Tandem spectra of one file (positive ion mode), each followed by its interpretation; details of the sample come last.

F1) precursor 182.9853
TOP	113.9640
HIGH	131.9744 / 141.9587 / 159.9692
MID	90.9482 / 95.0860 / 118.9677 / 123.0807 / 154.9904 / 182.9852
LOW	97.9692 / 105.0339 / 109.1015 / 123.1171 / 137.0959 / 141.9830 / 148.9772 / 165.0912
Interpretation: Likely inorganic or metal-containing ion. This scan alone may not settle the call. It comes off at 597 s.

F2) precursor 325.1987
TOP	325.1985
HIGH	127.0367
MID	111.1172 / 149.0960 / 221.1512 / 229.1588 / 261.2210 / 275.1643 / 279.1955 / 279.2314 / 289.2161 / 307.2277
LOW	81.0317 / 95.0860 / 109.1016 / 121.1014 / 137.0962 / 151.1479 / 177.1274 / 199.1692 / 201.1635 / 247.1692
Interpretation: Small ions: 121.1014 C9H13+, 111.1172 C8H15+, 109.1016 C8H13+, 95.0860 C7H11+. No confident formula. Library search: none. It comes off at 600 s.

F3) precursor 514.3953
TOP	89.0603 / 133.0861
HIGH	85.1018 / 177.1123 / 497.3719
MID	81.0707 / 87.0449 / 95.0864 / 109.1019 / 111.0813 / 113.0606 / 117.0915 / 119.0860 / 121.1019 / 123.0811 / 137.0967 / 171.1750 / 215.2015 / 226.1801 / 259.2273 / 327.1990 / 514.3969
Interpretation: Tentatively CCCCCCCCCOCCOCCOCCOCCOCCOCCOCCOCCO (C25H52O9, [M+NH4]+). Likely class: Organooxygen compounds. It comes off at 601 s.
Peaks:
  81.0707 = C6H9+
  85.1018 = C6H13+
  87.0449 = C4H7O2+
  89.0603 = C4H9O2+
  95.0864 = C7H11+
  109.1019 = C8H13+
  111.0813 = C7H11O+
  113.0606 = C6H9O2+
  117.0915 = C6H13O2+
  119.0860 = C9H11+
  121.1019 = C9H13+
  123.0811 = C8H11O+
  133.0861 = C6H13O3+
  137.0967 = C9H13O+
  171.1750 = C11H23O+
  177.1123 = C8H17O4+
  215.2015 = C13H27O2+
  226.1801 = C13H24NO2+
  259.2273 = C15H31O3+
  514.3969 = C25H56NO9+ (precursor)
Chance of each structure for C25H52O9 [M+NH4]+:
  0.62 CCCCCCCCCOCCOCCOCCOCCOCCOCCOCCOCCO
  0.38 something else

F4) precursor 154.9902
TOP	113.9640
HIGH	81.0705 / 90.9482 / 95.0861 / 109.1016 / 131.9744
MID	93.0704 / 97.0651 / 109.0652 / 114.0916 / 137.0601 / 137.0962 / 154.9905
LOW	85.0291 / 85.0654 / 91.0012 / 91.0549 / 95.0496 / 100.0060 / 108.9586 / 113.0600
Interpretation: Likely iron adduct ion: FeC4H7N2O+. It comes off at 604 s.

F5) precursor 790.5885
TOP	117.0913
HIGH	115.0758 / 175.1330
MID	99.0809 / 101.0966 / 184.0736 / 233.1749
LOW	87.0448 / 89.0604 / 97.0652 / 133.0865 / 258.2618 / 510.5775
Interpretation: Likely CC(O)COC(C)COC(C)COC(C)COC(C)COC(C)COC(C)COC(C)COC(C)COC(C)COC(C)COC(C)COC(C)CO (C39H80O14, [M+NH4]+). It comes off at 605 s.
Peaks:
  99.0809 = C6H11O+
  101.0966 = C6H13O+
  115.0758 = C6H11O2+
  117.0913 = C6H13O2+
  175.1330 = C9H19O3+
  233.1749 = C12H25O4+
Chance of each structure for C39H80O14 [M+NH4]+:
  0.75 CC(O)COC(C)COC(C)COC(C)COC(C)COC(C)COC(C)COC(C)COC(C)COC(C)COC(C)COC(C)COC(C)CO
  0.25 something else

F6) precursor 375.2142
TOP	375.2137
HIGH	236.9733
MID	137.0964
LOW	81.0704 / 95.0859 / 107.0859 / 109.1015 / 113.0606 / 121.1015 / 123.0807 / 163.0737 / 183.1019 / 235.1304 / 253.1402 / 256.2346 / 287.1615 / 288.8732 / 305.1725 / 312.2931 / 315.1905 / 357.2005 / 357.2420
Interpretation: Ion formula probably C20H32NaO5+. It comes off at 609 s.

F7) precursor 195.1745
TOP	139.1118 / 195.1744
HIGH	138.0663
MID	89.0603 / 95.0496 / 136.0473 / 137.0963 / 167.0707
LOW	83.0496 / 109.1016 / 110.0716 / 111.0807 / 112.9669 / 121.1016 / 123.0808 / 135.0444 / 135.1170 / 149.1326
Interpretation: C13H23O+; most likely C13H22O as [M+H]+. No structure assigned. It comes off at 614 s.
Peaks:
  95.0496 = C6H7O+
  137.0963 = C9H13O+ (C4H10 lost)
  139.1118 = C9H15O+ (C4H8 lost)
  195.1744 = C13H23O+ (precursor)

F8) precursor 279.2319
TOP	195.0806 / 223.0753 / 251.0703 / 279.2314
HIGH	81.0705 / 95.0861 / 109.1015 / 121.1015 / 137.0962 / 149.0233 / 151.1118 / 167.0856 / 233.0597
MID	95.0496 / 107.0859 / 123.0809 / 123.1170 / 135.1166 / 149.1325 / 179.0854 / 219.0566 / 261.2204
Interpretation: The ion is C18H31O2+. This scan alone may not settle the call. Some main peaks are unassigned, so the spectrum may be mixed. It comes off at 616 s.

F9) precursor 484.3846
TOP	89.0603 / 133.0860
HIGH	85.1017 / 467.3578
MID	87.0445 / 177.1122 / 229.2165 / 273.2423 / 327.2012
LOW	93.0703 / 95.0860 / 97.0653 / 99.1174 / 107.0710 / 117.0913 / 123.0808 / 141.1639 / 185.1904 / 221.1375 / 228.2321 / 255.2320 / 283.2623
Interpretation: Tentatively CCCCCCCCCCOCCOCCOCCOCCOCCOCCOCCO or a related isomer (C24H50O8, [M+NH4]+). Likely class: Organooxygen compounds. It comes off at 620 s.
Peaks:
  85.1017 = C6H13+
  87.0445 = C4H7O2+
  89.0603 = C4H9O2+
  133.0860 = C6H13O3+
  177.1122 = C8H17O4+
  229.2165 = C14H29O2+
  467.3578 = C24H51O8+ (NH3 lost)
Chance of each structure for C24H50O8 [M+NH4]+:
  0.64 CCCCCCCCCCOCCOCCOCCOCCOCCOCCOCCO
  0.36 something else

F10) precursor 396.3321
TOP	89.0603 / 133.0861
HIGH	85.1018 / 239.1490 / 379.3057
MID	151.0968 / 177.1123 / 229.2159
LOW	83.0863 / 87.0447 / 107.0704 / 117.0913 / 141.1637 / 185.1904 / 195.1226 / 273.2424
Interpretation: Tentatively 2-[2-[2-[2-(2-decoxyethoxy)ethoxy]ethoxy]ethoxy]ethanol, CCCCCCCCCCOCCOCCOCCOCCOCCO or a related isomer (C20H42O6, [M+NH4]+). Likely class: Organooxygen compounds. It comes off at 621 s.
Peaks:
  85.1018 = C6H13+
  89.0603 = C4H9O2+
  133.0861 = C6H13O3+
  151.0968 = C6H15O4+
  177.1123 = C8H17O4+
  239.1490 = C10H23O6+
  379.3057 = C20H43O6+ (NH3 lost)
Chance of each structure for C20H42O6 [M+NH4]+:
  0.51 2-[2-[2-[2-(2-decoxyethoxy)ethoxy]ethoxy]ethoxy]ethanol, CCCCCCCCCCOCCOCCOCCOCCOCCO
  0.06 CCCCC(C)CCCCOCCOCCOCCOCCOCCO
  0.05 CCCCCCC(C)CCOCCOCCOCCOCCOCCO
  0.04 CC(C)CCCCCCCOCCOCCOCCOCCOCCO
  0.04 CCCCCC(C)CCCOCCOCCOCCOCCOCCO
  0.30 something else

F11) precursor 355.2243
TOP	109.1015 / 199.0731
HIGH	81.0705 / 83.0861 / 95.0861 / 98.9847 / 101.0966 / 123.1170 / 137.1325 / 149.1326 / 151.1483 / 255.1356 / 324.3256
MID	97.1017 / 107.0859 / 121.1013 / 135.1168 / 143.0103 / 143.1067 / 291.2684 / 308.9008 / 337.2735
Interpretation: C16H36O6P+; most likely C16H35O6P as [M+H]+. No structure assigned. It comes off at 623 s.
Peaks:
  81.0705 = C6H9+
  83.0861 = C6H11+
  95.0861 = C7H11+
  97.1017 = C7H13+
  98.9847 = H4O4P+
  101.0966 = C6H13O+
  107.0859 = C8H11+
  109.1015 = C8H13+
  121.1013 = C9H13+
  123.1170 = C9H15+
  135.1168 = C10H15+
  137.1325 = C10H17+
  143.0103 = C2H8O5P+
  143.1067 = C8H15O2+
  149.1326 = C11H17+
  151.1483 = C11H19+
  199.0731 = C6H16O5P+
  255.1356 = C10H24O5P+
Chance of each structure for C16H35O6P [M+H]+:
  0.21 CCCCOCCOP(=O)(OCCCC)OCCOCCCC (in silico)
  0.79 something else

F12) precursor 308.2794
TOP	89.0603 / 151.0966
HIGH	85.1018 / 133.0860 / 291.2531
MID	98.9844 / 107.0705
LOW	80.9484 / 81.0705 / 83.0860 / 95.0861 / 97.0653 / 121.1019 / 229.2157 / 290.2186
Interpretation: Tentatively 2-[2-(2-decoxyethoxy)ethoxy]ethanol, CCCCCCCCCCOCCOCCOCCO or a related isomer (C16H34O4, [M+NH4]+). Likely class: Organooxygen compounds. It comes off at 623 s.
Peaks:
  85.1018 = C6H13+
  107.0705 = C4H11O3+
  151.0966 = C6H15O4+
  291.2531 = C16H35O4+ (NH3 lost)
Chance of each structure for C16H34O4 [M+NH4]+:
  0.56 2-[2-(2-decoxyethoxy)ethoxy]ethanol, CCCCCCCCCCOCCOCCOCCO
  0.11 2-[2-[2-(8-methylnonoxy)ethoxy]ethoxy]ethanol, CC(C)CCCCCCCOCCOCCOCCO
  0.33 something else

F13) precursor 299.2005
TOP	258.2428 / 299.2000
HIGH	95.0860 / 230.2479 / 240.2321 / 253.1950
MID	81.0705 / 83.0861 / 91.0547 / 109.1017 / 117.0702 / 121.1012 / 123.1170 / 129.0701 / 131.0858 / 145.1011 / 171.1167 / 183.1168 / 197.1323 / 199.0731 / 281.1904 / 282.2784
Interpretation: The ion is C20H27O2+. It comes off at 624 s.

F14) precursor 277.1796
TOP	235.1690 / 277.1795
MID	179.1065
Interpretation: C17H25O3+; most likely C17H24O3 as [M+H]+. No structure assigned. It comes off at 626 s.
Peaks:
  179.1065 = C11H15O2+ (C6H10O lost)
  235.1690 = C15H23O2+ (C2H2O lost)
  277.1795 = C17H25O3+ (precursor)
Chance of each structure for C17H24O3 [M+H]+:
  0.09 (3,6-ditert-butyl-2-formylphenyl) acetate, CC(=O)Oc1c(C(C)(C)C)ccc(C(C)(C)C)c1C=O
  0.04 (2,6-ditert-butyl-4-formylphenyl) acetate, CC(=O)Oc1c(C(C)(C)C)cc(C=O)cc1C(C)(C)C
  0.03 CC(=O)OC=C1C=C(C(C)(C)C)C(=O)C(C(C)(C)C)=C1
  0.84 something else

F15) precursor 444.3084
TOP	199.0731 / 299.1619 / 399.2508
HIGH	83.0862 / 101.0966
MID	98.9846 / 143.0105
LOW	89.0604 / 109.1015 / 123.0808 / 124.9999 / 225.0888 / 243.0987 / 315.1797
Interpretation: C20H47NO7P+; most likely C20H43O7P as [M+NH4]+. No structure assigned. It comes off at 627 s.
Peaks:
  83.0862 = C6H11+
  98.9846 = H4O4P+
  101.0966 = C6H13O+
  143.0105 = C2H8O5P+
  199.0731 = C6H16O5P+
  299.1619 = C12H28O6P+
  399.2508 = C18H40O7P+ (C2H7N lost)
Chance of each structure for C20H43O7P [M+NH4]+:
  0.10 CCCCCCOCCOP(=O)(OCCOCCCC)OCCOCCCC (in silico)
  0.90 something else

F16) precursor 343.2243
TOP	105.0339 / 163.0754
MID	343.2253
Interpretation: Tentatively 12,15-Epoxy-13,14-dimethyloctadeca-12,14,16-trienoic acid, CC=Cc1oc(CCCCCCCCCCC(=O)O)c(C)c1C or a related isomer (C20H32O3, [M+Na]+). This ion alone may not settle the call. It comes off at 628 s.
Peaks:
  105.0339 = C7H5O+
  163.0754 = C10H11O2+
  343.2253 = C20H32NaO3+ (precursor)

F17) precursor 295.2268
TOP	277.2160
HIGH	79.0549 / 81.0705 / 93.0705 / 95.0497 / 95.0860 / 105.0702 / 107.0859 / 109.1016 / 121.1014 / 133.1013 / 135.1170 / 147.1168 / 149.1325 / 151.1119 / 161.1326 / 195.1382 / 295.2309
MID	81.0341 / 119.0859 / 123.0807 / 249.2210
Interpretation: Tentatively the lipid FA 18:3;O (C18H30O3, [M+H]+). It comes off at 629 s.
Peaks:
  79.0549 = C6H7+
  81.0341 = C5H5O+
  81.0705 = C6H9+
  93.0705 = C7H9+
  95.0497 = C6H7O+
  95.0860 = C7H11+
  105.0702 = C8H9+
  107.0859 = C8H11+
  109.1016 = C8H13+
  119.0859 = C9H11+
  121.1014 = C9H13+
  123.0807 = C8H11O+
  133.1013 = C10H13+
  135.1170 = C10H15+
  147.1168 = C11H15+
  149.1325 = C11H17+
  151.1119 = C10H15O+
  161.1326 = C12H17+
  195.1382 = C12H19O2+
  249.2210 = C17H29O+ (CH2O2 lost)
  277.2160 = C18H29O2+ (H2O lost)
  295.2309 = C18H31O3+ (precursor)

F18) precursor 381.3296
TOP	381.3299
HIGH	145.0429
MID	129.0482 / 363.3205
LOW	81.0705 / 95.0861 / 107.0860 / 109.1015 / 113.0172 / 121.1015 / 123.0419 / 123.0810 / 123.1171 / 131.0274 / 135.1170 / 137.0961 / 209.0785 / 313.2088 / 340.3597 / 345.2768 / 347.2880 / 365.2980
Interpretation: Losses from the precursor: H2O to 363.3205. Small ions: 137.0961 C9H13O+, 135.1170 C10H15+, 123.1171 C9H15+, 123.0810 C8H11O+, 121.1015 C9H13+, 109.1015 C8H13+, 107.0860 C8H11+, 95.0861 C7H11+, 81.0705 C6H9+. No confident formula. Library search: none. It comes off at 631 s.

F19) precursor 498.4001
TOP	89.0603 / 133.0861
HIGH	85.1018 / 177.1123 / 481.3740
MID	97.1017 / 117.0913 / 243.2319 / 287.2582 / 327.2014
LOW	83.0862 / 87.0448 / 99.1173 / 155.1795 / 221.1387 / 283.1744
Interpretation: Tentatively CCCCCCCCCCCOCCOCCOCCOCCOCCOCCOCCO or a related isomer (C25H52O8, [M+NH4]+). It comes off at 636 s.
Peaks:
  85.1018 = C6H13+
  89.0603 = C4H9O2+
  97.1017 = C7H13+
  117.0913 = C6H13O2+
  133.0861 = C6H13O3+
  177.1123 = C8H17O4+
  243.2319 = C15H31O2+
  327.2014 = C14H31O8+
  481.3740 = C25H53O8+ (NH3 lost)
Chance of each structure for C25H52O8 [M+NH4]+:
  0.56 CCCCCCCCCCCOCCOCCOCCOCCOCCOCCOCCO
  0.44 something else

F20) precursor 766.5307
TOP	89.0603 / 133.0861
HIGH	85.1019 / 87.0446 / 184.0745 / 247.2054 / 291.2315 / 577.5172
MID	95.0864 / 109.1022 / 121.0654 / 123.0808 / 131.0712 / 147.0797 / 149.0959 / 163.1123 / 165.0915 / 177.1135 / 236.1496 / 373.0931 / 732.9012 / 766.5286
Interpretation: Tentatively CCCCCCCCCc1ccc(OCCOCCOCCOCCOCCOCCOCCOCCOCCOCCOCCOCCO)cc1 or a related isomer (C39H72O13, [M+NH4]+). It comes off at 637 s.
Peaks:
  85.1019 = C6H13+
  87.0446 = C4H7O2+
  89.0603 = C4H9O2+
  95.0864 = C7H11+
  109.1022 = C8H13+
  121.0654 = C8H9O+
  123.0808 = C8H11O+
  131.0712 = C6H11O3+
  133.0861 = C6H13O3+
  149.0959 = C10H13O+
  163.1123 = C11H15O+
  165.0915 = C10H13O2+
  177.1135 = C8H17O4+
  184.0745 = C9H12O4+•
  236.1496 = C10H22NO5+
  247.2054 = C17H27O+
  766.5286 = C39H76NO13+ (precursor)
Chance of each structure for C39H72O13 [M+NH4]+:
  0.33 CCCCCCCCCc1ccc(OCCOCCOCCOCCOCCOCCOCCOCCOCCOCCOCCOCCO)cc1
  0.04 CCCCCCC(C)(C)c1ccc(OCCOCCOCCOCCOCCOCCOCCOCCOCCOCCOCCOCCO)cc1
  0.63 something else

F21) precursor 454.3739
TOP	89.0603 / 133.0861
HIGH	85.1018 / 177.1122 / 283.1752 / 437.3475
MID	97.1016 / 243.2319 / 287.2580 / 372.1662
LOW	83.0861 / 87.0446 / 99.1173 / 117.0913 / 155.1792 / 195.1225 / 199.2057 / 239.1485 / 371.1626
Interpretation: Tentatively CCCCCCCCCCCOCCOCCOCCOCCOCCOCCO or a related isomer (C23H48O7, [M+NH4]+). Likely class: Organooxygen compounds. It comes off at 638 s.
Peaks:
  85.1018 = C6H13+
  89.0603 = C4H9O2+
  97.1016 = C7H13+
  133.0861 = C6H13O3+
  177.1122 = C8H17O4+
  243.2319 = C15H31O2+
  283.1752 = C12H27O7+
  437.3475 = C23H49O7+ (NH3 lost)
Chance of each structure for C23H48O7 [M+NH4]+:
  0.66 CCCCCCCCCCCOCCOCCOCCOCCOCCOCCO
  0.34 something else

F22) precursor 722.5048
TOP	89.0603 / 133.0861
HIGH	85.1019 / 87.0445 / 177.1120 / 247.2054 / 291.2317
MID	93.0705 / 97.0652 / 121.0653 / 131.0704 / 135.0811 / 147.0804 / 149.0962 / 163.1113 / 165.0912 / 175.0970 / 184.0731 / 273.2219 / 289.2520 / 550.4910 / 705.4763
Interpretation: Tentatively CCCCCCCCCc1ccc(OCCOCCOCCOCCOCCOCCOCCOCCOCCOCCOCCO)cc1 or a related isomer (C37H68O12, [M+NH4]+). Likely class: Phenol ethers. It comes off at 638 s.
Peaks:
  85.1019 = C6H13+
  87.0445 = C4H7O2+
  89.0603 = C4H9O2+
  93.0705 = C7H9+
  97.0652 = C6H9O+
  121.0653 = C8H9O+
  131.0704 = C6H11O3+
  133.0861 = C6H13O3+
  135.0811 = C9H11O+
  147.0804 = C10H11O+
  149.0962 = C10H13O+
  163.1113 = C11H15O+
  165.0912 = C10H13O2+
  175.0970 = C8H15O4+
  177.1120 = C8H17O4+
  184.0731 = C9H12O4+•
  247.2054 = C17H27O+
  273.2219 = C19H29O+
  291.2317 = C19H31O2+
Chance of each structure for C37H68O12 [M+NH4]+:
  0.37 CCCCCCCCCc1ccc(OCCOCCOCCOCCOCCOCCOCCOCCOCCOCCOCCO)cc1
  0.11 CCCCCCC(C)(C)c1ccc(OCCOCCOCCOCCOCCOCCOCCOCCOCCOCCOCCO)cc1
  0.06 CCC(C)CCC(CC)c1ccc(OCCOCCOCCOCCOCCOCCOCCOCCOCCOCCOCCO)cc1
  0.46 something else

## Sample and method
Sample origin: Pseudo-nitzschia multiseries
Instrument: Q Exactive
Sample metadata: method: Q Exactive, positive mode, top5 DDA; material: cell extract; extract: 20% methanol
Project: Pseudonitzschia Cell Extracts 191228
Tags: Pseudo-Nitzschia, Metabolomics, GNPS
